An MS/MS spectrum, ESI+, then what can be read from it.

add_spectrum(spectrum="S1", precursor_mz=331.2118, charge="1+", peak_list=[(98.9843,100),(111.0442,36,"C6H7O2+"),(143.0705,18,"C7H11O3+"),(129.0549,18,"C6H9O3+"),(161.0811,15,"C7H13O4+"),(127.1119,15,"C8H15O+"),(115.0755,14,"C6H11O2+"),(153.1273,14,"C10H17O+"),(101.0599,12,"C5H9O2+"),(135.1165,12,"C10H15+"),(109.1011,10,"C8H13+"),(95.0854,10,"C7H11+"),(176.9893,10),(107.0857,9,"C8H11+")])
-> C17H31O6+; most likely C17H30O6 as [M+H]+. No structure assigned. Likely class: Fatty Acyls. A better scan would help confirm this. Retention 9.8 min.

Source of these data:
Source given for the study: environmental samples
Instrument: Q Exactive
This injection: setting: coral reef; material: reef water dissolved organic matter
Data set: Moorea2021 Diel PearlJam Recharge
